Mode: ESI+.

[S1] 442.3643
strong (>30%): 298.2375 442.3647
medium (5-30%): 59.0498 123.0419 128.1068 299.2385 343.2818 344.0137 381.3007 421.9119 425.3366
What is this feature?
Likely formula C24H47N3O4 ([M+H]+, ion C24H48N3O4+). This scan alone may not settle the call. Retention time: 250 s.
Peak formulas, by exact mass: m/z 59.0498 C3H7O+; m/z 123.0419 C5H5N3O+•; m/z 128.1068 C7H14NO+; m/z 298.2375 C17H32NO3+; m/z 381.3007 C23H41O4+; m/z 425.3366 C24H45N2O4+; m/z 442.3647 C24H48N3O4+ precursor

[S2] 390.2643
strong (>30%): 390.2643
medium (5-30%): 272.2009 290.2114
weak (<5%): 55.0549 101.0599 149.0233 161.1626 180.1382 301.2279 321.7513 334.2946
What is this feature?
Ion formula C23H36NO4+; adduct and structure open. This scan alone may not settle the call. Retention time: 252 s.
Peak formulas, by exact mass: m/z 55.0549 C4H7+; m/z 101.0599 C5H9O2+; m/z 149.0233 C8H5O3+; m/z 180.1382 C11H18NO+; m/z 272.2009 C18H26NO+; m/z 290.2114 C18H28NO2+; m/z 390.2643 C23H36NO4+ precursor

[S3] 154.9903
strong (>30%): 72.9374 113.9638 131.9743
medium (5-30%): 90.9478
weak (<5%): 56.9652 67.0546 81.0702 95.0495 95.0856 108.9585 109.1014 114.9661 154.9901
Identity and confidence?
Likely inorganic or metal-containing ion. Retention time: 252 s.

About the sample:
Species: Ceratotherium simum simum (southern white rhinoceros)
MS platform: Q Exactive
This injection: sex: male; health: healthy; material: feces; method: C18 reverse phase, positive ESI, Q Exactive; extract: methanol-water (1:1)
Data set: SD Zoo - Rhino fecal samples 2019
